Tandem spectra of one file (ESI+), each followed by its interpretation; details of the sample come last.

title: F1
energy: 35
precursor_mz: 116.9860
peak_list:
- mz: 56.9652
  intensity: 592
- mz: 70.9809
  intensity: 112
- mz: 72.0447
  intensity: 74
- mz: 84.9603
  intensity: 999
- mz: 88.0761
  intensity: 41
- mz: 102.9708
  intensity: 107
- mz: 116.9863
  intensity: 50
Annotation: Likely inorganic or metal-containing ion. It comes off at 713 s.

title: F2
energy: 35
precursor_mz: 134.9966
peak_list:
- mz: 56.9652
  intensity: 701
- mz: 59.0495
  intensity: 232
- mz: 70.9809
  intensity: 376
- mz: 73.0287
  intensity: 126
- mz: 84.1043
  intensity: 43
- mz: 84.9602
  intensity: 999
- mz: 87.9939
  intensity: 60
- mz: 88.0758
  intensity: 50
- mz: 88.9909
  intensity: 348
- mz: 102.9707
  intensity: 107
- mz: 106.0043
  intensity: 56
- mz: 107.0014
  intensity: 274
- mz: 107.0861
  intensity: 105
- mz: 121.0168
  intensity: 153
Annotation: Likely metal adduct ion. It comes off at 713 s.

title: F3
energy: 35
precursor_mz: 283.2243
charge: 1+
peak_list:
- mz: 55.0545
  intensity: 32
  assignment: "C4H7+"
- mz: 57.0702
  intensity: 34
  assignment: "C4H9+"
- mz: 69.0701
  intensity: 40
  assignment: "C5H9+"
- mz: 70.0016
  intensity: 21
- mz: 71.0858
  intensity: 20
  assignment: "C5H11+"
- mz: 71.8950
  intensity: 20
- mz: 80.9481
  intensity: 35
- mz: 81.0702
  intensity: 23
  assignment: "C6H9+"
- mz: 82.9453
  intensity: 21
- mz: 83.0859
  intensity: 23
  assignment: "C6H11+"
- mz: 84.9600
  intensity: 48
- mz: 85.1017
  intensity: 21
  assignment: "C6H13+"
- mz: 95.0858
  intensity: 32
  assignment: "C7H11+"
- mz: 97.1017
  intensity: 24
  assignment: "C7H13+"
- mz: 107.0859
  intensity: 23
  assignment: "C8H11+"
- mz: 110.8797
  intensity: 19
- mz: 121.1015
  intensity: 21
  assignment: "C9H13+"
- mz: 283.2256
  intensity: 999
  assignment: "C15H32NaO3+ precursor"
Annotation: Ion C15H32NaO3+, likely [M+Na]+ of C15H32O3; structure open. Likely class: Organooxygen compounds. This ion alone may not settle the call. It comes off at 713 s.

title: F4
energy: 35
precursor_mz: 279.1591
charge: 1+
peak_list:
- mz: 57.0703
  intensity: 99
  assignment: "C4H9+"
- mz: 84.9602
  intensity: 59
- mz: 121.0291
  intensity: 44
  assignment: "C7H5O2+"
- mz: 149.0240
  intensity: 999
  assignment: "C8H5O3+"
- mz: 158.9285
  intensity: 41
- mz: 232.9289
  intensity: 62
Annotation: [M+H]+ of C16H22O4; probably Dibutyl phthalate, CCCCOC(=O)c1ccccc1C(=O)OCCCC or a near isomer. Likely class: Benzene and substituted derivatives. It comes off at 714 s.
Ranked candidates for C16H22O4 [M+H]+: Dibutyl phthalate, CCCCOC(=O)c1ccccc1C(=O)OCCCC 81% | Diisobutyl phthalate, CC(C)COC(=O)c1ccccc1C(=O)OCC(C)C 6% | none of these 13%

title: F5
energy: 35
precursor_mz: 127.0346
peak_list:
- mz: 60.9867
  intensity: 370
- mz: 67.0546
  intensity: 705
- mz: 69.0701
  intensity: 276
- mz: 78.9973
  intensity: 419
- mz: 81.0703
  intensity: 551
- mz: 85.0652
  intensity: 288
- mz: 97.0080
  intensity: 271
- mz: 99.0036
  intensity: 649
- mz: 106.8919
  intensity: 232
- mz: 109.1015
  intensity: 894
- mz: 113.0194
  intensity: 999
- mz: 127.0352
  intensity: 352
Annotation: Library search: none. Formula: undetermined. Neutral losses: C2H4 to 99.0036. By mass alone: 67.0546 C5H7+. It comes off at 714 s.

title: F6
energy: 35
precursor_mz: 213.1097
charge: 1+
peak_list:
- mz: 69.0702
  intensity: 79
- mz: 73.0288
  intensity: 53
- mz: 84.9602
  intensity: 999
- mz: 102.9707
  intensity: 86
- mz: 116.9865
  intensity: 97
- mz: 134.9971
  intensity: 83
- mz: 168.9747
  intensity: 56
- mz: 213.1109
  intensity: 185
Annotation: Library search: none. Formula: undetermined. By mass alone: 73.0288 C3H5O2+, 69.0702 C5H9+. It comes off at 714 s.

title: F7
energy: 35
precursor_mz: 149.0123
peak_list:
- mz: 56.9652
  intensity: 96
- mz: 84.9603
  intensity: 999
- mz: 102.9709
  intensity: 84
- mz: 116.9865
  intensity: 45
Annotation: Likely calcium adduct ion: CaC3H9O4+. It comes off at 714 s.

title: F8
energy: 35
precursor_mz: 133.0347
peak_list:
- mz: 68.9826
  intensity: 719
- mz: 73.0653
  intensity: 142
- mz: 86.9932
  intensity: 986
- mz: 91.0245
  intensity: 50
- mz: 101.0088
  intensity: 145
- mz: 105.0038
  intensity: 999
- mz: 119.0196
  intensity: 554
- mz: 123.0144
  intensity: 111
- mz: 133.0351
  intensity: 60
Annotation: Likely magnesium adduct ion: MgC3H9O4+. It comes off at 715 s.

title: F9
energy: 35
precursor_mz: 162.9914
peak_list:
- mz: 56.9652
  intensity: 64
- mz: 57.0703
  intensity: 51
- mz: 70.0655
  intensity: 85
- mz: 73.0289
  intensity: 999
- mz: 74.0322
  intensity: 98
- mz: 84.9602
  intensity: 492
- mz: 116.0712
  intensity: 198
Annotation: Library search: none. Formula: undetermined. The spectrum may be mixed. It comes off at 715 s.

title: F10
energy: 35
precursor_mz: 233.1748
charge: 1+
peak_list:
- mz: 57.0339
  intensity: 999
  assignment: "C3H5O+"
- mz: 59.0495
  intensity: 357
  assignment: "C3H7O+"
- mz: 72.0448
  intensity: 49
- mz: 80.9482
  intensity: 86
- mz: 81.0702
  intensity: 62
  assignment: "C6H9+"
- mz: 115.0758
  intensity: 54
  assignment: "C6H11O2+"
- mz: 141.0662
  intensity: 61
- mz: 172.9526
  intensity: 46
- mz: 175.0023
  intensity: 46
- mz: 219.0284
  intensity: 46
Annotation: Best ion formula, uncertain: C12H25O4+. This scan alone may not settle the call. It comes off at 715 s.

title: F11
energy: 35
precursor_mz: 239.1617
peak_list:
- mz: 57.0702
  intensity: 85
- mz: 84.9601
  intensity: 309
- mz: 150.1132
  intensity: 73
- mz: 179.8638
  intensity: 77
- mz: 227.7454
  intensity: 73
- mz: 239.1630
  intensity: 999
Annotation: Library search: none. Formula: undetermined. By mass alone: 150.1132 C6H16NO3+, 57.0702 C4H9+. The spectrum may be mixed. It comes off at 716 s.

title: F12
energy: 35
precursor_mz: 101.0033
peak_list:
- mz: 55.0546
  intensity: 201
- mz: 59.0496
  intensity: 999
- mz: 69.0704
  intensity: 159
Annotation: The ion is C2H6NaOS+. This ion alone may not settle the call. Much of the strong signal is not assigned to this ion. The spectrum may be mixed. It comes off at 716 s.

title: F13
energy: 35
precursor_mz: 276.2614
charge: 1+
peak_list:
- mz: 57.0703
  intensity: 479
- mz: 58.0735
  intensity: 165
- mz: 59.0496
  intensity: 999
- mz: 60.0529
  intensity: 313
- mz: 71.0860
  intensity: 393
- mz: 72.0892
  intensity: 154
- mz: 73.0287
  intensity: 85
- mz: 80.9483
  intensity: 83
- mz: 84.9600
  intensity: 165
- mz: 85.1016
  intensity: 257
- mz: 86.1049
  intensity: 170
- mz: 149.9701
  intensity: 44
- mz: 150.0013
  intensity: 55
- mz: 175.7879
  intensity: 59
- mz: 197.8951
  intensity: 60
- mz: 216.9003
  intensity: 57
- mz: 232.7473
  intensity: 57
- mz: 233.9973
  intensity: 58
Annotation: Ion C16H35O3+, likely [M+H]+ of C16H34O3; structure open. The selected precursor is its M+1 isotope peak. It comes off at 716 s.

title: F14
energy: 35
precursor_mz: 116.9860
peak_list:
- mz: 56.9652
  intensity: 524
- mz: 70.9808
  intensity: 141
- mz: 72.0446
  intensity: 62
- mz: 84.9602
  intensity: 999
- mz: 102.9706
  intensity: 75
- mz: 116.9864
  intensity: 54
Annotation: Likely inorganic or metal-containing ion. It comes off at 716 s.

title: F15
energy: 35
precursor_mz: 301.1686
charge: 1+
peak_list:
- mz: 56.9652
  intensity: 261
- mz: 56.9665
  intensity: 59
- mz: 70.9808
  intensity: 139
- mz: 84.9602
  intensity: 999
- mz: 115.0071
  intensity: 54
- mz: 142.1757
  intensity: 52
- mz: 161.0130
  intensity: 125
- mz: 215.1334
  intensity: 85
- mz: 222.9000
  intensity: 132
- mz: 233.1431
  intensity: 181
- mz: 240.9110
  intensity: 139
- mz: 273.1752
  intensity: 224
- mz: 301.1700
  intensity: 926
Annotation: Likely calcium adduct ion: CaC14H29O4+. It comes off at 717 s.

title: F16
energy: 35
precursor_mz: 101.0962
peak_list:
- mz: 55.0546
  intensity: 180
  assignment: "C4H7+ (loss of C2H6O)"
- mz: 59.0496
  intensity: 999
  assignment: "C3H7O+ (loss of C3H6)"
- mz: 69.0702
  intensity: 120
  assignment: "C5H9+ (loss of CH4O)"
- mz: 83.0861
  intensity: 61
  assignment: "C6H11+ (loss of H2O)"
- mz: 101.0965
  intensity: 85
  assignment: "C6H13O+ precursor"
Annotation: Ion C6H13O+, likely [M+H]+ of C6H12O; structure open. Likely class: Organooxygen compounds. The spectrum may be mixed. It comes off at 717 s.
Ranked candidates for C6H12O [M+H]+: Methyl isobutyl ketone, CC(=O)CC(C)C 30% | 1-methoxypent-1-ene, CCCC=COC 21% | 1-methoxy-3-methylbut-1-ene, COC=CC(C)C 7% | none of these 42%

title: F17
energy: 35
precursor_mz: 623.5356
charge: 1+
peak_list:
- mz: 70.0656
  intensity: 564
  assignment: "C4H8N+"
- mz: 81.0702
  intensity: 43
  assignment: "C6H9+"
- mz: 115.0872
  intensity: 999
  assignment: "C5H11N2O+"
- mz: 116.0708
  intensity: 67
  assignment: "C5H10NO2+"
- mz: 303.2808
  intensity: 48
  assignment: "C20H35N2+"
- mz: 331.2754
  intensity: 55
  assignment: "C21H35N2O+"
- mz: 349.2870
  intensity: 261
  assignment: "C21H37N2O2+"
- mz: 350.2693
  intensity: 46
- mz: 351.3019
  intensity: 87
  assignment: "C21H39N2O2+"
- mz: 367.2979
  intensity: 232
  assignment: "C21H39N2O3+"
- mz: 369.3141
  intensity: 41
  assignment: "C21H41N2O3+"
- mz: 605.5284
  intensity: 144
  assignment: "C37H69N2O4+ (loss of H2O)"
- mz: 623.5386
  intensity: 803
  assignment: "C37H71N2O5+ precursor"
Annotation: Ion C37H71N2O5+, likely [M+H]+ of C37H70N2O5; structure open. Likely class: Carboxylic acids and derivatives. It comes off at 717 s.
Ranked candidates for C37H70N2O5 [M+H]+: CCCCCCC=CC(CCCCCCC(=O)NC(CCCN)C(=O)O)OC(=O)CCCCCCCCCCCCCCC 30% | none of these 70%

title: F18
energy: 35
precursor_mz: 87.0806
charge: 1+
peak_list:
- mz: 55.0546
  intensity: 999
  assignment: "C4H7+ (loss of CH4O)"
- mz: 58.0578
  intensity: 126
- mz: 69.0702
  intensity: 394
  assignment: "C5H9+ (loss of H2O)"
- mz: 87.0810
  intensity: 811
  assignment: "C5H11O+ precursor"
Annotation: Ion C5H11O+, likely [M+H]+ of C5H10O; structure open. It comes off at 717 s.
Ranked candidates for C5H10O [M+H]+: 3-Pentanone, CCC(=O)CC 35% | Isovaleraldehyde, CC(C)CC=O 13% | 2-methylbutanal, CCC(C)C=O 9% | none of these 43%

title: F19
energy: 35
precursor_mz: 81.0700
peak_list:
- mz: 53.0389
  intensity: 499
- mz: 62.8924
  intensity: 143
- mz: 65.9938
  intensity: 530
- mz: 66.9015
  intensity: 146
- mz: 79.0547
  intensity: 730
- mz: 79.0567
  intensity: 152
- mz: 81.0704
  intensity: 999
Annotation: The ion is C6H9+. This scan alone may not settle the call. It comes off at 717 s.

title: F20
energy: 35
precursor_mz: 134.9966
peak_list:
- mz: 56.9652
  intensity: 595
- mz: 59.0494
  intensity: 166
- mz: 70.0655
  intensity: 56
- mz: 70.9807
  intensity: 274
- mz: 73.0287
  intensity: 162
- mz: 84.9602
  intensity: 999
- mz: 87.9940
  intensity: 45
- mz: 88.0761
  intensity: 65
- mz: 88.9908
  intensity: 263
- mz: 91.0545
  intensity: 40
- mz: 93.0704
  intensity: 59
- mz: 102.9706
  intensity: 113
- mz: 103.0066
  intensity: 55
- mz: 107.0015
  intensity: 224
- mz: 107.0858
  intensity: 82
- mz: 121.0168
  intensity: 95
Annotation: Likely metal adduct ion. It comes off at 718 s.

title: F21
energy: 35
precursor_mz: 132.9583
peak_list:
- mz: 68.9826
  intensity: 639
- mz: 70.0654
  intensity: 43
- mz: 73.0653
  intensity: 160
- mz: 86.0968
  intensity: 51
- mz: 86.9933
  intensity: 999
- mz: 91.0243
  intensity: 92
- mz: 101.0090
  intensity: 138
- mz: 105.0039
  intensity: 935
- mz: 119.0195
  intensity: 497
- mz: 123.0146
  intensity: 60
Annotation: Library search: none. Formula: undetermined. The spectrum may be mixed. It comes off at 719 s.

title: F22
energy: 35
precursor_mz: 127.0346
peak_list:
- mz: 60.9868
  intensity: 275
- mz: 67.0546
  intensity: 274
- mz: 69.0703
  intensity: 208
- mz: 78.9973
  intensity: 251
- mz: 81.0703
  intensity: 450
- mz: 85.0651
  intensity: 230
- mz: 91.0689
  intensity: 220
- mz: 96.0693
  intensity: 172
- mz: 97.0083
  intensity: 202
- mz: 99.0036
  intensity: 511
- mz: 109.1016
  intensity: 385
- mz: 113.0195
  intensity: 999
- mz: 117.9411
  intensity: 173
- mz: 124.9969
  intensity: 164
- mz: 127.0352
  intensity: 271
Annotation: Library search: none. Formula: undetermined. Neutral losses: C2H4 to 99.0036. By mass alone: 67.0546 C5H7+. It comes off at 719 s.

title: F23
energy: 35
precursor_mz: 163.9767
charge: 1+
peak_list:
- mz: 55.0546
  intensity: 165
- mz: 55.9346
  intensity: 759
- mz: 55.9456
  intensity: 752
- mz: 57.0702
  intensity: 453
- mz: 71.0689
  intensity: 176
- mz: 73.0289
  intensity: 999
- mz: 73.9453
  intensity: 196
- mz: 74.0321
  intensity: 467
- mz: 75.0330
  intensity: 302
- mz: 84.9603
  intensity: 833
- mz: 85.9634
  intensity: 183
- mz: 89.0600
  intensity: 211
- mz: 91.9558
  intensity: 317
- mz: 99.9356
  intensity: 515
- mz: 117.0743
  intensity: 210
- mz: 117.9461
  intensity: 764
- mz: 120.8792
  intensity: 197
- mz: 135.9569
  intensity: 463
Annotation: Likely inorganic or metal-containing ion. This scan alone may not settle the call. It comes off at 719 s.

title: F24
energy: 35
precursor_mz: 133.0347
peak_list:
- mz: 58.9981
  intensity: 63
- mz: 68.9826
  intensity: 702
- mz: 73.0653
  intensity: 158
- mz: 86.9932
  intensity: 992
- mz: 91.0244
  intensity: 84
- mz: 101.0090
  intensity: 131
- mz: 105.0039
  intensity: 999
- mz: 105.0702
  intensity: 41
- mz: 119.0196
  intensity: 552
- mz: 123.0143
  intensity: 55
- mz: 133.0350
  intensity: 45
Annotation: Likely magnesium adduct ion: MgC3H9O4+. It comes off at 720 s.

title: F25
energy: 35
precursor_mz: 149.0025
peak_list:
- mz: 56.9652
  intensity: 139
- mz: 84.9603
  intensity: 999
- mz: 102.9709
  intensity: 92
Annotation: Likely inorganic or metal-containing ion. The spectrum may be mixed. It comes off at 721 s.

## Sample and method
Organism or sample type: Vibrio cholerae
Instrument: Thermo Fusion Orbitrap
Genotype: wild type
Method: rp pos
Strain: N16961 background
Material: bacterial cells
Sample: sample source: Bacterial origin
Project: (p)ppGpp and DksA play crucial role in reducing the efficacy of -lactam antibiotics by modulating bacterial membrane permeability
